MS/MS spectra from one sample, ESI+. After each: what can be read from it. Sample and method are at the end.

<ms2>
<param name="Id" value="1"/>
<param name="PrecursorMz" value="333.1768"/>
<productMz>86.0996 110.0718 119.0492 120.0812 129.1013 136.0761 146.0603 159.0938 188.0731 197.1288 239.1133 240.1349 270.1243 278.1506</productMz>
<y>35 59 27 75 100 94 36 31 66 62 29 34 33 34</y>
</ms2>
No confident match or formula. Observed at 182 s.

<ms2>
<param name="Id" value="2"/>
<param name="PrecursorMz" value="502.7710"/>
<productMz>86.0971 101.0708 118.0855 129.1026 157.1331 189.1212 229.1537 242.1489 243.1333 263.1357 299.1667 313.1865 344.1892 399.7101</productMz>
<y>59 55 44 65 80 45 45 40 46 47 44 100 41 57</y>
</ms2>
Small ions: 157.1331 C8H17N2O+, 118.0855 C5H12NO2+, 101.0708 C4H9N2O+. Observed at 183 s.

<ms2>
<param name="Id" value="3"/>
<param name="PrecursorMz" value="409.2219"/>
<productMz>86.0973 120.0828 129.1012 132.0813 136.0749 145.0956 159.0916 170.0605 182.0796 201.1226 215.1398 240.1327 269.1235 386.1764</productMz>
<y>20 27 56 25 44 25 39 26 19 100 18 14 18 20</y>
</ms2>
Small ions: 159.0916 C10H11N2+. Observed at 183 s.

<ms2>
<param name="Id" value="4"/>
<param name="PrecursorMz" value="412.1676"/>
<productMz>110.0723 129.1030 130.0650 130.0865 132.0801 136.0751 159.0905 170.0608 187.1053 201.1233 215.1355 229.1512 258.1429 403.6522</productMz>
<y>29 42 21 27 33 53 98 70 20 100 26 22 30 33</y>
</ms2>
Small ions: 136.0751 C8H10NO+, 132.0801 C9H10N+, 130.0650 C9H8N+. Observed at 183 s.

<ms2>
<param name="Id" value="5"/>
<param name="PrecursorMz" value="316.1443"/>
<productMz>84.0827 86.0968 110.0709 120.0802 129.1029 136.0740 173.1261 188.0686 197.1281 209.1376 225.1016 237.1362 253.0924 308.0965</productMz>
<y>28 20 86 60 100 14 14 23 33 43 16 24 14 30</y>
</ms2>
Small ions: 120.0802 C8H10N+, 110.0709 C5H8N3+. Observed at 184 s.

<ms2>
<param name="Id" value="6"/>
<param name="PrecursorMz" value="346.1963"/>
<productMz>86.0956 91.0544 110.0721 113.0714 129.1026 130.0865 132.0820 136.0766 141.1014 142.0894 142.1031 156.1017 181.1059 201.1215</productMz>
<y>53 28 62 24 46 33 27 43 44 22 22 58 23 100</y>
<ion>"C5H12N+" "C7H7+" "" "C5H9N2O+" "C6H13N2O+" "C6H12NO2+" "" "" "C7H13N2O+" "" "" "C8H14NO2+" "C7H17O5+" ""</ion>
</ms2>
Ion formula C15H28N3O6+; adduct and structure open. A better scan would help confirm this. Estimated probability 0.98. Observed at 185 s.

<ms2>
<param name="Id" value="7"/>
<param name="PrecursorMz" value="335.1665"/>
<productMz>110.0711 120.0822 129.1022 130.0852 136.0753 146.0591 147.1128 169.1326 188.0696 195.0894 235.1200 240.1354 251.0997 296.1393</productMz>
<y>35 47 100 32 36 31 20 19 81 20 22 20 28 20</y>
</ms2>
Small ions: 129.1022 C6H13N2O+, 110.0711 C5H8N3+. Observed at 185 s.

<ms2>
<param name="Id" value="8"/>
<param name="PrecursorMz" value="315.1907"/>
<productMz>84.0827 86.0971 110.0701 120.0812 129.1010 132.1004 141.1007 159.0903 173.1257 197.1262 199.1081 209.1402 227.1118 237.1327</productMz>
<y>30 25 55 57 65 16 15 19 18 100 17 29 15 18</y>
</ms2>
Best ion formula, uncertain: C15H27N2O5+. This spectrum alone may not be enough to confirm it. Observed at 185 s.

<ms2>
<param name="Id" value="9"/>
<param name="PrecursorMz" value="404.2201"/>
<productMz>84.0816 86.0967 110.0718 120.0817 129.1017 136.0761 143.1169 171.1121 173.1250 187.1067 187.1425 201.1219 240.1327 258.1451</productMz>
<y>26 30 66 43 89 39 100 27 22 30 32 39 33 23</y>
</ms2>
Best ion formula, uncertain: C26H30NO3+. This spectrum alone may not be enough to confirm it. Some main peaks are unassigned, so the spectrum may be mixed. Observed at 185 s.

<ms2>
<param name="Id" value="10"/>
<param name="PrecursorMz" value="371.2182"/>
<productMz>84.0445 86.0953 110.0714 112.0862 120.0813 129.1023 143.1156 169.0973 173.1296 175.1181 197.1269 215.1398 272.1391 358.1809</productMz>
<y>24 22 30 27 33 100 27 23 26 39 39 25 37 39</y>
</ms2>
Small ions: 129.1023 C6H13N2O+, 112.0862 C5H10N3+, 84.0445 C4H6NO+. Observed at 186 s.

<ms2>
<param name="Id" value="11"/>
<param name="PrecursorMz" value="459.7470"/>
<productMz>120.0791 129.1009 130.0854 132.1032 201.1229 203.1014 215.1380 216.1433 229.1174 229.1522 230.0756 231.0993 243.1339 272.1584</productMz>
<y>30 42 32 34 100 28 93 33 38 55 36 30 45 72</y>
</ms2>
Unknown. Observed at 186 s.

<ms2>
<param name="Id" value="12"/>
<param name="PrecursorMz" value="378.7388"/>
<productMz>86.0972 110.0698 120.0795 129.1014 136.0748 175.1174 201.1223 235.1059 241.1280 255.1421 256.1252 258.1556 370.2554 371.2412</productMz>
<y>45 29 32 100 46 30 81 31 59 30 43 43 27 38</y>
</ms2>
Not annotated. Observed at 186 s.

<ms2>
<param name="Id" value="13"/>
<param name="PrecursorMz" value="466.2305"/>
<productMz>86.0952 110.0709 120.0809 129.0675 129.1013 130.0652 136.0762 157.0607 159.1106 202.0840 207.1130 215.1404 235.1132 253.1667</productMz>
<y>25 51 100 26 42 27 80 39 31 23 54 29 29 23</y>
<ion>"C5H12N+" "C5H8N3+" "C8H10N+" "" "C6H13N2O+" "C9H8N+" "C8H10NO+" "C6H9N2O3+" "" "C10H10N4O+•" "C11H15N2O2+" "C13H17N3+•" "" "C14H23NO3+•"</ion>
</ms2>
Best ion formula, uncertain: C21H32N5O7+. A better scan would help confirm this. Estimated probability 0.66. Observed at 187 s.
Candidates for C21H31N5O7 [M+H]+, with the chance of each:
10% CC(C)C(NC(=O)C(Cc1ccccc1)NC(=O)C(CO)NC(=O)C(N)CC(N)=O)C(=O)O (in silico)
90% not listed

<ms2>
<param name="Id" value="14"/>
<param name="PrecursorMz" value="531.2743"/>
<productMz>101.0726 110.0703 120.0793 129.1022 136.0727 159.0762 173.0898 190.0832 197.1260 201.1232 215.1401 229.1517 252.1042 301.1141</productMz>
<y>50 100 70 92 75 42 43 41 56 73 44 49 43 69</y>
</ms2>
Small ions: 159.0762 C6H11N2O3+, 129.1022 C6H13N2O+. Observed at 187 s.

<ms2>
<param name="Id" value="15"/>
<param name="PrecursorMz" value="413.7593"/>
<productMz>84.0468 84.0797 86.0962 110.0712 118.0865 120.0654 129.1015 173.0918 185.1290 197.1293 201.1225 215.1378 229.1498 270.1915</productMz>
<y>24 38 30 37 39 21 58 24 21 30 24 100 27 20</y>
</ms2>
Small ions: 173.0918 C7H13N2O3+, 129.1015 C6H13N2O+, 120.0654 C4H10NO3+, 118.0865 C5H12NO2+, 110.0712 C5H8N3+, 86.0962 C5H12N+. Observed at 187 s.

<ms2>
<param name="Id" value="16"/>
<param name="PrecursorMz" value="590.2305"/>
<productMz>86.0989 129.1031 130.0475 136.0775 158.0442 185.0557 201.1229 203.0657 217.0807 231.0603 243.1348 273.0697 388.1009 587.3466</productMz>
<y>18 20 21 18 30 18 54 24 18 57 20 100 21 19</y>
<ion>"" "" "" "" "C6H8NO4+" "C7H9N2O4+" "C9H17N2O3+" "C7H11N2O5+" "C8H13N2O5+" "C8H11N2O6+" "" "" "" ""</ion>
</ms2>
C23H36N5O13+; most likely C23H35N5O13 as [M+H]+. No structure assigned. A better scan would help confirm this. Estimated probability 0.77. Observed at 187 s.
Candidates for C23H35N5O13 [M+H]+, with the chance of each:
14% CCC(C)C(NC(=O)C(CC(=O)O)NC(=O)C(CC(=O)O)NC(=O)C(CC(=O)O)NC(C)=O)C(=O)NC(C)C(=O)O (in silico)
86% not listed

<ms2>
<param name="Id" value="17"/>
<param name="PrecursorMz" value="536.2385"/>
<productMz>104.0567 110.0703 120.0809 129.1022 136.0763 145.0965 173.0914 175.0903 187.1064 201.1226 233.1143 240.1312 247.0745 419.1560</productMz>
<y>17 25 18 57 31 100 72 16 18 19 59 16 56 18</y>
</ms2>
Small ions: 173.0914 C7H13N2O3+, 145.0965 C6H13N2O2+, 129.1022 C6H13N2O+, 120.0809 C8H10N+. Observed at 188 s.

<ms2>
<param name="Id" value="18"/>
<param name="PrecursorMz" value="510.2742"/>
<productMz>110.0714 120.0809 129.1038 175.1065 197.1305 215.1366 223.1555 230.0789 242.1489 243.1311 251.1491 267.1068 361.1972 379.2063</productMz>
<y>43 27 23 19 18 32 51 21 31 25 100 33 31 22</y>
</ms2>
Small ions: 120.0809 C8H10N+, 110.0714 C5H8N3+. Observed at 188 s.

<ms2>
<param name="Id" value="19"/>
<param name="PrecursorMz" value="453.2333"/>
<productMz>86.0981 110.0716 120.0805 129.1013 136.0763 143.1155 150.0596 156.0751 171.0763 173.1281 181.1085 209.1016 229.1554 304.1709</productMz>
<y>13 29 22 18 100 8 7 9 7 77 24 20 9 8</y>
<ion>"" "C5H8N3+" "C8H10N+" "C6H13N2O+" "" "" "" "" "C7H11N2O3+" "C8H17N2O2+" "C8H13N4O+" "C8H17O6+" "" ""</ion>
</ms2>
Ion formula C21H33N4O7+; adduct and structure open. Estimated probability 0.95. Observed at 188 s.

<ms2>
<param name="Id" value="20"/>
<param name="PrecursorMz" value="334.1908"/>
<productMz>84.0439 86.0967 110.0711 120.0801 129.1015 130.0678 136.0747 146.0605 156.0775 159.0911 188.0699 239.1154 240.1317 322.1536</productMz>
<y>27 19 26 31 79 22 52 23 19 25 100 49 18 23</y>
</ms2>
Small ions: 159.0911 C10H11N2+, 129.1015 C6H13N2O+, 120.0801 C8H10N+, 110.0711 C5H8N3+, 86.0967 C5H12N+, 84.0439 C4H6NO+. Observed at 188 s.

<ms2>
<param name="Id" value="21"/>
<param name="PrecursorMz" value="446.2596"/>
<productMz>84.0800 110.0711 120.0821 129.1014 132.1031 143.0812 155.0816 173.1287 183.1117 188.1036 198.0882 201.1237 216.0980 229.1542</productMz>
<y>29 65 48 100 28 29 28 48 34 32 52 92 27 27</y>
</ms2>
Small ions: 155.0816 C7H11N2O2+, 143.0812 C6H11N2O2+, 110.0711 C5H8N3+, 84.0800 C5H10N+. Observed at 189 s.

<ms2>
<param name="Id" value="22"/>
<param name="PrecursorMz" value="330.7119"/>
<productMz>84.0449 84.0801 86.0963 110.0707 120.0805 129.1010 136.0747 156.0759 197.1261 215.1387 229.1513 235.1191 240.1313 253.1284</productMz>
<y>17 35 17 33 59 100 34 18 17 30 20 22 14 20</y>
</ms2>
Small ions: 120.0805 C8H10N+, 110.0707 C5H8N3+, 86.0963 C5H12N+, 84.0801 C5H10N+. Observed at 189 s.

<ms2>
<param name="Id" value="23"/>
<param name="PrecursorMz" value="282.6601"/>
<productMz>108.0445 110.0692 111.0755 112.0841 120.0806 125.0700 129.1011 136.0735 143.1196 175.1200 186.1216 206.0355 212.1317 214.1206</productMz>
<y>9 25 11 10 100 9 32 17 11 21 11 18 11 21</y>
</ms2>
No confident match or formula. Observed at 189 s.

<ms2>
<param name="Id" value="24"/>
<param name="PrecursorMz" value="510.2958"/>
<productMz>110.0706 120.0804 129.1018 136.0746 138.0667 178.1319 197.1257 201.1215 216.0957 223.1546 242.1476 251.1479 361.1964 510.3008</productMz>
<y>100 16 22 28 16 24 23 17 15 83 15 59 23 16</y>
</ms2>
Small ions: 129.1018 C6H13N2O+, 120.0804 C8H10N+, 110.0706 C5H8N3+. Observed at 189 s.

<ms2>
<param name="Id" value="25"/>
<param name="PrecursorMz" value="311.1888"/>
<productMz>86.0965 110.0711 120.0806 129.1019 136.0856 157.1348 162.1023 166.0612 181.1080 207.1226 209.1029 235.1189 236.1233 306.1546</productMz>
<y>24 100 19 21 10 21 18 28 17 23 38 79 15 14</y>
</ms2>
Small ions: 162.1023 C9H12N3+, 129.1019 C6H13N2O+, 120.0806 C8H10N+, 110.0711 C5H8N3+, 86.0965 C5H12N+. Observed at 190 s.

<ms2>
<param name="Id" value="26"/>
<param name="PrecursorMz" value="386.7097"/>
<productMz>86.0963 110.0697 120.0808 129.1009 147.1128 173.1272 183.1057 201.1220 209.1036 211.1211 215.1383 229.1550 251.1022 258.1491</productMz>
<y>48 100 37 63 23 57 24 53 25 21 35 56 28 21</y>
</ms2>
Small ions: 147.1128 C6H15N2O2+, 120.0808 C8H10N+, 86.0963 C5H12N+. Observed at 190 s.

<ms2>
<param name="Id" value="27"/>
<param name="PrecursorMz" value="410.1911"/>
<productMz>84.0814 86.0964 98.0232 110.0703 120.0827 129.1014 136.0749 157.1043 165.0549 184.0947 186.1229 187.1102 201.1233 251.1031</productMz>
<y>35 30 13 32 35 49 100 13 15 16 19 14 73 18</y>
<ion>"C5H10N+" "C5H12N+" "C4H4NO2+" "C5H8N3+" "" "C6H13N2O+" "C8H10NO+" "" "C9H9O3+" "" "C8H16N3O2+" "C11H13N3+•" "C9H17N2O3+" ""</ion>
</ms2>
[M+H]+ of C19H27N3O7; a weak lead is Leu-Asp-Tyr, CC(C)CC(N)C(=O)NC(CC(=O)O)C(=O)NC(Cc1ccc(O)cc1)C(=O)O or something close to it. Likely class: Polypeptides. Estimated probability 0.51. Observed at 191 s.

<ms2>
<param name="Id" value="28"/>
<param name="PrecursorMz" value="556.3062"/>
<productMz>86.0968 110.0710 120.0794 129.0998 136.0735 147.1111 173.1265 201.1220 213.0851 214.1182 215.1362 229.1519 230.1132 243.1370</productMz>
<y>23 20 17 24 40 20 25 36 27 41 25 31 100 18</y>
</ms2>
Small ions: 110.0710 C5H8N3+, 86.0968 C5H12N+. Observed at 191 s.

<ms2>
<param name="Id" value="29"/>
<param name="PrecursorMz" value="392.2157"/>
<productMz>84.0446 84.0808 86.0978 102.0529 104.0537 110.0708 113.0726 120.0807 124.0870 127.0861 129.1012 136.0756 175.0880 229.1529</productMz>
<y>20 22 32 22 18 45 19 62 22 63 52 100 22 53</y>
<ion>"C4H6NO+" "C5H10N+" "" "" "" "C5H8N3+" "" "C8H10N+" "C6H10N3+" "C6H11N2O+" "C6H13N2O+" "C8H10NO+" "" ""</ion>
</ms2>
Best ion formula, uncertain: C20H30N3O5+. A better scan would help confirm this. Estimated probability 0.74. Observed at 191 s.
Candidates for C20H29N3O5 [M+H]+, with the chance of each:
14% Tyr-Pro-Ile, CCC(C)C(NC(=O)C1CCCN1C(=O)C(N)Cc1ccc(O)cc1)C(=O)O
5% Tyr-Leu-Pro, CC(C)CC(NC(=O)C(N)Cc1ccc(O)cc1)C(=O)N1CCCC1C(=O)O
4% Tyr-Pro-Leu, CC(C)CC(NC(=O)C1CCCN1C(=O)C(N)Cc1ccc(O)cc1)C(=O)O
3% Leu-Tyr-Pro, CC(C)CC(N)C(=O)NC(Cc1ccc(O)cc1)C(=O)N1CCCC1C(=O)O
3% Tyr-Ile-Pro, CCC(C)C(NC(=O)C(N)Cc1ccc(O)cc1)C(=O)N1CCCC1C(=O)O
71% not listed

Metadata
Organism: Homo sapiens
Mass spectrometer: maXis
Preparation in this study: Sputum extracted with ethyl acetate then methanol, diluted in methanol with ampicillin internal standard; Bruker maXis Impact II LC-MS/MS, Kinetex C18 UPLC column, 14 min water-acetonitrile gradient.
Extract: ethyl acetate and methanol
Method: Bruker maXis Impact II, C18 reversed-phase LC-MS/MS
Material: sputum
Clinical group: cystic fibrosis
Title: Longitudinal CF Sputum Samples
Repository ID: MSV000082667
